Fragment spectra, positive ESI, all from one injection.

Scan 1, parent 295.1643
dominant [over 30%]: m/z 295.1649 [C15H23N2O4+ precursor]
intermediate [5 to 30%]: m/z 195.1126 [C10H15N2O2+]
minor [up to 5%]: m/z 101.0598 [C5H9O2+]; 119.0455 [C3H7N2O3+]; 124.0390 [C6H6NO2+]; 133.0766 [C8H9N2+]; 134.0785; 136.0612 [C4H10NO4+]; 180.0987; 196.1145; 230.0837; 265.1184 [C13H17N2O4+ loss of C2H6]; 293.1582
Assignment: Tentative composition C15H23N2O4+. RT 2.3 min.

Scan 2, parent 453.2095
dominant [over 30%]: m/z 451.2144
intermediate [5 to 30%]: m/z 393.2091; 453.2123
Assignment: The ion is C18H38KO10+. Another ion of the same compound would help confirm this. Some main peaks are unassigned, so the spectrum may be mixed. RT 2.7 min.

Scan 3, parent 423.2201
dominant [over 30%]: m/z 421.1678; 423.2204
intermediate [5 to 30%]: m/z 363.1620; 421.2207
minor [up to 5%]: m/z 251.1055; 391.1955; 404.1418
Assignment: Tentative composition C26H32ClN2O+. This scan alone may not settle the call. RT 2.6 min.

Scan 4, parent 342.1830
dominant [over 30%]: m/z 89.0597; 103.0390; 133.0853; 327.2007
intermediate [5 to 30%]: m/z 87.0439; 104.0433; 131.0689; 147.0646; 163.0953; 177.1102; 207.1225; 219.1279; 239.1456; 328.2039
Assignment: Probably not a sample metabolite as such: magnesium adduct ion, MgC18H28N3S+. RT 2.4 min.

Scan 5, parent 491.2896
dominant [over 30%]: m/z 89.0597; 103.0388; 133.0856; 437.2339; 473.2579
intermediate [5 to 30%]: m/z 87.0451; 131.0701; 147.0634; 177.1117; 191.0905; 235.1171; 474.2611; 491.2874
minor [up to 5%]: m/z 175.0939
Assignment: Tentative composition C28H44O5P+. The call may need more than this one scan. RT 2.8 min.

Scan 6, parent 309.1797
dominant [over 30%]: m/z 309.1802 [C16H25N2O4+ precursor]
intermediate [5 to 30%]: m/z 209.1279 [C11H17N2O2+]; 307.1597
minor [up to 5%]: m/z 101.0594 [C5H9O2+]; 109.0777; 139.0409; 144.0641 [C6H10NO3+]; 162.0773; 181.0510; 191.1206; 194.1178 [C11H16NO2+]; 210.1283; 291.1578; 292.1387
Assignment: Ion C16H25N2O4+, likely [M+H]+ of C16H24N2O4; structure open. This scan alone may not settle the call. RT 2.5 min.

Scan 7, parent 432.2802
dominant [over 30%]: m/z 89.0595 [C4H9O2+ from *CCOCCO]; 133.0852 [C6H13O3+ from *CCOCCOCCO]; 415.2527 [C18H39O10+ loss of NH3]; 432.2806 [C18H42NO10+ precursor]
intermediate [5 to 30%]: m/z 177.1105 [C8H17O4+ from *CCOCCOCCOCCO]; 416.2572
Assignment: Likely Nonaethylene glycol, OCCOCCOCCOCCOCCOCCOCCOCCOCCO (C18H38O10, [M+NH4]+). Likely class: Organooxygen compounds. RT 2.6 min.
Ranked candidates for C18H38O10 [M+NH4]+: 87% Nonaethylene glycol, OCCOCCOCCOCCOCCOCCOCCOCCOCCO; 13% other

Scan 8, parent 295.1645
dominant [over 30%]: m/z 295.1649 [C15H23N2O4+ precursor]
intermediate [5 to 30%]: m/z 195.1125 [C10H15N2O2+]
minor [up to 5%]: m/z 132.0781; 133.0762 [C8H9N2+]; 135.0887; 136.0599 [C4H10NO4+]; 165.0582; 177.1009 [C10H13N2O+]; 181.0425; 259.0573; 276.1304; 277.1176; 278.1382 [C15H20NO4+ loss of NH3]; 293.1476
Assignment: Ion C15H23N2O4+, likely [M+H]+ of C15H22N2O4; structure open. This scan alone may not settle the call. RT 2.3 min.

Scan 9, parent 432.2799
dominant [over 30%]: m/z 89.0597 [C4H9O2+ from *CCOCCO]; 133.0855 [C6H13O3+ from *CCOCCOCCO]; 415.2533 [C18H39O10+ loss of NH3]; 432.2793 [C18H42NO10+ precursor]
intermediate [5 to 30%]: m/z 177.1115 [C8H17O4+ from *CCOCCOCCOCCO]; 221.1376 [C10H21O5+ from *CCOCCOCCOCCOCCO]; 227.1039; 416.2564
Assignment: Likely Nonaethylene glycol, OCCOCCOCCOCCOCCOCCOCCOCCOCCO (C18H38O10, [M+NH4]+). Likely class: Organooxygen compounds. RT 2.6 min.
Ranked candidates for C18H38O10 [M+NH4]+: 87% Nonaethylene glycol, OCCOCCOCCOCCOCCOCCOCCOCCOCCO; 13% other

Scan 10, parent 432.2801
dominant [over 30%]: m/z 89.0597 [C4H9O2+ from *CCOCCO]; 133.0855 [C6H13O3+ from *CCOCCOCCO]; 415.2535 [C18H39O10+ loss of NH3]; 432.2802 [C18H42NO10+ precursor]
intermediate [5 to 30%]: m/z 177.1111 [C8H17O4+ from *CCOCCOCCOCCO]; 221.1370 [C10H21O5+ from *CCOCCOCCOCCOCCO]; 227.1038; 416.2566
Assignment: Likely Nonaethylene glycol, OCCOCCOCCOCCOCCOCCOCCOCCOCCO (C18H38O10, [M+NH4]+). Likely class: Organooxygen compounds. RT 2.6 min.
Ranked candidates for C18H38O10 [M+NH4]+: 87% Nonaethylene glycol, OCCOCCOCCOCCOCCOCCOCCOCCOCCO; 13% other

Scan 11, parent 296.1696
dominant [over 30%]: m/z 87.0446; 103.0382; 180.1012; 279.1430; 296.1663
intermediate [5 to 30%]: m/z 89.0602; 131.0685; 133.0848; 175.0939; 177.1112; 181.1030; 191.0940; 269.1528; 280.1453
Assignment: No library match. Formula candidates: C12H26NO7+ (64% of fragment height). The first would be C12H22O7 as [M+NH4]+. Assuming C12H26NO7+: fragments: 279.1430 C12H23O7+, 180.1012 C10H14NO2+, 177.1112 C8H17O4+, 133.0848 C6H13O3+, 131.0685 C6H11O3+, 103.0382 C4H7O3+, 89.0602 C4H9O2+, 87.0446 C4H7O2+. Precursor loses NH3 to 279.1430. RT 2.4 min.

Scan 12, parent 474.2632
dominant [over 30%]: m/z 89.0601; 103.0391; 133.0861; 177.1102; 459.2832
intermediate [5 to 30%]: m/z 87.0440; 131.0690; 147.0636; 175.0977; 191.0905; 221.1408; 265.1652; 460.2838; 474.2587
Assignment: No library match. No formula scored well. Low-mass fragments fit 133.0861 C6H13O3+, 103.0391 C4H7O3+, 89.0601 C4H9O2+, 87.0440 C4H7O2+. RT 2.8 min.

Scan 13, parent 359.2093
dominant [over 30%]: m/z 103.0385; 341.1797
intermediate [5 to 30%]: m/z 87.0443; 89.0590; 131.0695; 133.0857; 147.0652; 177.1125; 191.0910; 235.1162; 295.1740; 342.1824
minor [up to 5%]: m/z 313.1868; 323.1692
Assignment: Probably not a sample metabolite as such: magnesium adduct ion, MgC17H35O4S+. RT 2.4 min.

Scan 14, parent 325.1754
dominant [over 30%]: m/z 325.1751 [C16H25N2O5+ precursor]
intermediate [5 to 30%]: m/z 207.1120 [C11H15N2O2+]
minor [up to 5%]: m/z 83.0491 [C5H7O+]; 146.0922; 189.1015 [C11H13N2O+]; 208.1140; 225.1209 [C11H17N2O3+]
Assignment: Tentative composition C16H25N2O5+. This scan alone may not settle the call. RT 2.3 min.

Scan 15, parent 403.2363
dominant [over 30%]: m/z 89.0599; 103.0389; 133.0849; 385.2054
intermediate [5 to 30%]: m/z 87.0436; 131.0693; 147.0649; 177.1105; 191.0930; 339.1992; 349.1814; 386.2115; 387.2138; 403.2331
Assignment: Probably not a sample metabolite as such: magnesium adduct ion, MgC14H36N4O6Na+. RT 2.5 min.

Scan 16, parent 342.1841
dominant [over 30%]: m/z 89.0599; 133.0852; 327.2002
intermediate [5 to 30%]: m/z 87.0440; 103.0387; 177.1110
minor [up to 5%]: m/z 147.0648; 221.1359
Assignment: Probably not a sample metabolite as such: magnesium adduct ion, MgC18H28N3S+. RT 2.4 min.

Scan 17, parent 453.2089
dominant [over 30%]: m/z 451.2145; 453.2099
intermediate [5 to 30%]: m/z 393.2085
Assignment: The ion is C18H38KO10+. Another ion of the same compound would help confirm this. Some main peaks are unassigned, so the spectrum may be mixed. RT 2.6 min.

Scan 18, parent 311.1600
dominant [over 30%]: m/z 311.1585 [C15H23N2O5+ precursor]
intermediate [5 to 30%]: m/z 147.0928; 181.0498 [C9H9O4+]; 193.0963 [C10H13N2O2+]; 209.1265 [C11H17N2O2+]; 211.1077 [C10H15N2O3+]; 293.1500 [C15H21N2O4+ loss of H2O]; 309.1391; 309.1806
minor [up to 5%]: m/z 149.0715 [C8H9N2O+]; 194.1134; 211.1420 [C11H19N2O2+]; 240.1019 [C15H14NO2+ loss of H9NO3]; 292.1153
Assignment: Tentative composition C15H23N2O5+. The call may need more than this one scan. RT 2.4 min.

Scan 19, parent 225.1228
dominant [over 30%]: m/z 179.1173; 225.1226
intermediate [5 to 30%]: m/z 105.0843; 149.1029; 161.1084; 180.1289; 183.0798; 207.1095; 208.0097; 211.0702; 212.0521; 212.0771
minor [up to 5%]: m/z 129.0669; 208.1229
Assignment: The ion is C11H17N2O3+. RT 2.3 min.

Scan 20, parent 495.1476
dominant [over 30%]: m/z 495.1460 [C19H28KN4O9+ precursor]
intermediate [5 to 30%]: m/z 153.0672 [C7H14KO+]; 175.1098; 178.0751; 297.1221; 375.2013; 459.1910; 492.1926; 493.1688
minor [up to 5%]: m/z 283.1763; 315.0891 [C18H16KN2O+]; 347.1631; 458.7745; 493.0974
Assignment: Tentative composition C19H28KN4O9+. Another ion of the same compound would help confirm this. RT 2.3 min.

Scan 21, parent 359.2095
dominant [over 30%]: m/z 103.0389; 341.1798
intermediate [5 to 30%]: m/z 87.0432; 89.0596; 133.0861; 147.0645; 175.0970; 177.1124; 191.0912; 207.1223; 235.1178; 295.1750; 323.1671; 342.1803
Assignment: Probably not a sample metabolite as such: magnesium adduct ion, MgC17H35O4S+. RT 2.4 min.

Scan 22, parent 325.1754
dominant [over 30%]: m/z 325.1756 [C16H25N2O5+ precursor]
intermediate [5 to 30%]: m/z 207.1117 [C11H15N2O2+]
minor [up to 5%]: m/z 83.0494 [C5H7O+]; 101.0601 [C5H9O2+]; 189.1010 [C11H13N2O+]; 208.1154; 225.1232 [C11H17N2O3+]
Assignment: Tentative composition C16H25N2O5+. This scan alone may not settle the call. RT 2.3 min.

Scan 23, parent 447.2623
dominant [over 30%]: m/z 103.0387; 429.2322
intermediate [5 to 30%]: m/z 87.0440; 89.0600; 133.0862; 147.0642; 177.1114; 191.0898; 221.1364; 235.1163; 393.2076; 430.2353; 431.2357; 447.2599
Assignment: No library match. No formula scored well. Low-mass fragments fit 103.0387 C4H7O3+, 89.0600 C4H9O2+, 87.0440 C4H7O2+. RT 2.7 min.

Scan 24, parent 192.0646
dominant [over 30%]: m/z 146.0596 [C9H8NO+ loss of CH2O2]
intermediate [5 to 30%]: m/z 128.0490 [C9H6N+ loss of CH2O2 + H2O]; 174.0544 [C10H8NO2+ loss of H2O]; 192.0643 [C10H10NO3+ precursor]
minor [up to 5%]: m/z 147.0642
Assignment: Likely (2-oxo-2,3-dihydro-1H-indol-3-yl)acetic acid, O=C(O)CC1C(O)=Nc2ccccc21 (C10H9NO3, [M+H]+). Likely class: Indoles and derivatives. RT 2.5 min.
Ranked candidates for C10H9NO3 [M+H]+: 78% (2-oxo-2,3-dihydro-1H-indol-3-yl)acetic acid, O=C(O)CC1C(O)=Nc2ccccc21; 3% 4-hydroxy-1,2-dihydroquinoline-2-carboxylic acid, O=C(O)C1C=C(O)c2ccccc2N1; 19% other

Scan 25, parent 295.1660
dominant [over 30%]: m/z 295.1646 [C15H23N2O4+ precursor]
intermediate [5 to 30%]: m/z 133.0732; 195.1126 [C10H15N2O2+]; 196.1148
minor [up to 5%]: m/z 95.0438; 100.0760 [C5H10NO+]; 130.0863 [C6H12NO2+]; 134.0798 [C5H12NO3+]; 135.0896; 136.0628; 163.0367; 177.1028 [C10H13N2O+]; 193.1396; 232.0696
Assignment: Ion C15H23N2O4+, likely [M+H]+ of C15H22N2O4; structure open. This scan alone may not settle the call. RT 2.3 min.

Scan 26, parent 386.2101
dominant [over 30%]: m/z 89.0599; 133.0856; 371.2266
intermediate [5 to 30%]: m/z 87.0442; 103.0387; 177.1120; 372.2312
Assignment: Probably not a sample metabolite as such: magnesium adduct ion, MgC13H34N2O9+. This scan alone may not settle the call. RT 2.5 min.

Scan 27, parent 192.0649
dominant [over 30%]: m/z 146.0596 [C9H8NO+ loss of CH2O2]
intermediate [5 to 30%]: m/z 128.0491 [C9H6N+ loss of CH2O2 + H2O]; 174.0539 [C10H8NO2+ loss of H2O]; 192.0639 [C10H10NO3+ precursor]
minor [up to 5%]: m/z 147.0629
Assignment: Likely (2-oxo-2,3-dihydro-1H-indol-3-yl)acetic acid, O=C(O)CC1C(O)=Nc2ccccc21 (C10H9NO3, [M+H]+). RT 2.5 min.
Ranked candidates for C10H9NO3 [M+H]+: 78% (2-oxo-2,3-dihydro-1H-indol-3-yl)acetic acid, O=C(O)CC1C(O)=Nc2ccccc21; 3% 4-hydroxy-1,2-dihydroquinoline-2-carboxylic acid, O=C(O)C1C=C(O)c2ccccc2N1; 19% other

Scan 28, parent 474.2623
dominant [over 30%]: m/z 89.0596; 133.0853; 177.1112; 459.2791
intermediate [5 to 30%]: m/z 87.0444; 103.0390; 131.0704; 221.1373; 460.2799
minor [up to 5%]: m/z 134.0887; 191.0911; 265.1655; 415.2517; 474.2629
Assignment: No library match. No formula scored well. Low-mass fragments fit 103.0390 C4H7O3+, 89.0596 C4H9O2+, 87.0444 C4H7O2+. RT 2.8 min.

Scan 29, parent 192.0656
dominant [over 30%]: m/z 146.0607 [C9H8NO+ loss of CH2O2]; 192.0636 [C10H10NO3+ precursor]
intermediate [5 to 30%]: m/z 103.0385 [C4H7O3+ loss of C6H3N]; 128.0508; 156.0815; 157.1025; 163.0829; 164.9805; 167.9779; 170.1112; 171.0255; 174.0393; 178.1203; 190.0601
Assignment: Tentative composition C10H10NO3+. RT 2.4 min.

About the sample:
Source: Homo sapiens
Acquired on: maXis
Study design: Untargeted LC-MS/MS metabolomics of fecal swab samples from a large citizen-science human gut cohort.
Material: feces
Extract: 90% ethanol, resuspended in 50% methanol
Clinical group: unhealthy (not otherwise specified)
Project: AmericanGut3K dataset
